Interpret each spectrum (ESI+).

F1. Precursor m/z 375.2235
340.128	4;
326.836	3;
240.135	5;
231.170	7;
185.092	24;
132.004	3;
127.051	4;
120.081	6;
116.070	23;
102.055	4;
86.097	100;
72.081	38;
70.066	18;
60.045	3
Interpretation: Ion formula probably C16H31N4O6+. RT 128 s.
Peak formulas, by exact mass: 240.135 = C11H18N3O3+ (loss of C5H13NO3); 231.170 = C11H23N2O3+ (loss of C5H8N2O3); 185.092 = C8H13N2O3+ (loss of C8H18N2O3); 120.081 = C8H10N+; 116.070 = C5H10NO2+; 86.097 = C5H12N+; 72.081 = C4H10N+; 70.066 = C4H8N+

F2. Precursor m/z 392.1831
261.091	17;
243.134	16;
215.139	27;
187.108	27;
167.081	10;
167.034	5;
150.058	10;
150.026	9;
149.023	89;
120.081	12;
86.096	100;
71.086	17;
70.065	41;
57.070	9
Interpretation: Ion formula probably C16H30N3O6S+. RT 136 s.
Peak formulas, by exact mass: 261.091 = C10H17N2O4S+ (loss of C6H13NO2); 243.134 = C11H19N2O4+ (loss of C5H11NO2S); 215.139 = C10H19N2O3+ (loss of C6H11NO3S); 187.108 = C8H15N2O3+; 167.081 = C8H11N2O2+; 167.034 = C8H7O4+; 150.058 = C5H12NO2S+; 149.023 = C8H5O3+; 120.081 = C8H10N+; 86.096 = C5H12N+; 71.086 = C5H11+; 70.065 = C4H8N+; 57.070 = C4H9+

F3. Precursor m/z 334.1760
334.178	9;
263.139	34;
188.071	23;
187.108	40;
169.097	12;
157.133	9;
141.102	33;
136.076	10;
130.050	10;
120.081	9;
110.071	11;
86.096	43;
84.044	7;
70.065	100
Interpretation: Likely Ala-Pro-Phe, CC(N)C(=O)N1CCCC1C(=O)NC(Cc1ccccc1)C(=O)O or a close isomer (C17H23N3O4, [M+H]+). RT 133 s.
Possible structures for C17H23N3O4 [M+H]+ (probability): Ala-Pro-Phe, CC(N)C(=O)N1CCCC1C(=O)NC(Cc1ccccc1)C(=O)O 0.73; something else 0.27
Peak formulas, by exact mass: 334.178 = precursor; 263.139 = C14H19N2O3+ (loss of C3H5NO); 188.071 = C11H10NO2+ (loss of C6H14N2O2); 187.108 = C8H15N2O3+ (loss of C9H9NO); 169.097 = C8H13N2O2+ (loss of C9H11NO2); 157.133 = C8H17N2O+ (loss of C9H7NO3); 141.102 = C7H13N2O+ (loss of C10H11NO3); 136.076 = C8H10NO+ (loss of C9H14N2O3); 130.050 = C5H8NO3+; 120.081 = C8H10N+; 110.071 = C5H8N3+; 86.096 = C5H12N+; 84.044 = C4H6NO+; 70.065 = C4H8N+

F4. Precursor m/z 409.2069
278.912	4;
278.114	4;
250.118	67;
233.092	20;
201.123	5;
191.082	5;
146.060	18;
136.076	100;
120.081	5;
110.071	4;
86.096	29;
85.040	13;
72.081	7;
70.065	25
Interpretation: [M+H]+ of C19H28N4O6; a weak lead is Asn-Tyr-Ile, CCC(C)C(NC(=O)C(Cc1ccc(O)cc1)NC(=O)C(N)CC(N)=O)C(=O)O or something close to it. Class: Polypeptides. RT 139 s.
Possible structures for C19H28N4O6 [M+H]+ (probability): Asn-Tyr-Leu, CC(C)CC(NC(=O)C(Cc1ccc(O)cc1)NC(=O)C(N)CC(N)=O)C(=O)O 0.07; Asn-Tyr-Ile, CCC(C)C(NC(=O)C(Cc1ccc(O)cc1)NC(=O)C(N)CC(N)=O)C(=O)O 0.04; something else 0.89
Peak formulas, by exact mass: 278.114 = C13H16N3O4+ (loss of C6H13NO2); 250.118 = C12H16N3O3+ (loss of C7H13NO3); 233.092 = C12H13N2O3+ (loss of C7H16N2O3); 201.123 = C9H17N2O3+; 191.082 = C10H11N2O2+; 146.060 = C9H8NO+; 136.076 = C8H10NO+; 120.081 = C8H10N+; 110.071 = C5H8N3+; 86.096 = C5H12N+; 85.040 = C3H5N2O+; 72.081 = C4H10N+; 70.065 = C4H8N+

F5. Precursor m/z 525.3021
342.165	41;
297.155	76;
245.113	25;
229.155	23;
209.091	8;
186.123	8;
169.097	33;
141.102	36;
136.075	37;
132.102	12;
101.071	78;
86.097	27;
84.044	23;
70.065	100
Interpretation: Fragments with one fitting formula: 169.097 C8H13N2O2+, 132.102 C6H14NO2+, 101.071 C4H9N2O+, 86.097 C5H12N+, 84.044 C4H6NO+, 70.065 C4H8N+. Often a marker: 86.097 (leucine or isoleucine immonium), 84.044 (glutamate or glutamine fragment), 70.065 (proline immonium); isomers are possible. Candidate ion formulas, none certain: C24H41N6O7+ (90% of fragment height). RT 124 s.

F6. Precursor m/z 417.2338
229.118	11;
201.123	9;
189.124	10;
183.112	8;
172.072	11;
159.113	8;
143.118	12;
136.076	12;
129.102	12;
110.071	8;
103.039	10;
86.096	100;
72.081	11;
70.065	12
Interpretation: Ion C18H33N4O7+, likely [M+H]+ of C18H32N4O7; structure open. RT 152 s.
Peak formulas, by exact mass: 229.118 = C10H17N2O4+ (loss of C8H16N2O3); 201.123 = C9H17N2O3+; 189.124 = C8H17N2O3+; 183.112 = C9H15N2O2+; 172.072 = C6H10N3O3+; 159.113 = C7H15N2O2+; 143.118 = C7H15N2O+; 136.076 = C8H10NO+; 129.102 = C6H13N2O+; 110.071 = C5H8N3+; 103.039 = C4H7O3+; 86.096 = C5H12N+; 72.081 = C4H10N+; 70.065 = C4H8N+

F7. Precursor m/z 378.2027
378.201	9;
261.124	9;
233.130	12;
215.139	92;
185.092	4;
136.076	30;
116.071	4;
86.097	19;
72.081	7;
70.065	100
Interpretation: [M+H]+ of C19H27N3O5; a weak lead is Tyr-Pro-Val, CC(C)C(NC(=O)C1CCCN1C(=O)C(N)Cc1ccc(O)cc1)C(=O)O or something close to it. RT 130 s.
Possible structures for C19H27N3O5 [M+H]+ (probability): Tyr-Pro-Val, CC(C)C(NC(=O)C1CCCN1C(=O)C(N)Cc1ccc(O)cc1)C(=O)O 0.70; something else 0.30
Peak formulas, by exact mass: 378.201 = precursor; 261.124 = C14H17N2O3+ (loss of C5H11NO2); 215.139 = C10H19N2O3+ (loss of C9H9NO2); 136.076 = C8H10NO+; 86.097 = C5H12N+; 72.081 = C4H10N+; 70.065 = C4H8N+

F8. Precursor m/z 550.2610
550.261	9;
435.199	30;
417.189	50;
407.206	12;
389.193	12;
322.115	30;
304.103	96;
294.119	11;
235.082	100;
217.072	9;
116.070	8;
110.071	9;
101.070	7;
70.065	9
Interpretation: Ion C24H36N7O8+, likely [M+H]+ of C24H35N7O8; structure open. Class: Polypeptides. RT 127 s.
Peak formulas, by exact mass: 550.261 = precursor; 435.199 = C19H27N6O6+ (loss of C5H9NO2); 322.115 = C13H16N5O5+; 217.072 = C10H9N4O2+; 116.070 = C5H10NO2+; 110.071 = C5H8N3+; 101.070 = C4H9N2O+; 70.065 = C4H8N+

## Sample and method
Species: Mus musculus
Acquired on: Q Exactive
Preparation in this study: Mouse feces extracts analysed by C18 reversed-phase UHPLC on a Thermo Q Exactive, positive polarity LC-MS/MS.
Material: feces
Medium: high-fat diet
Data set: SEED - Fpr1
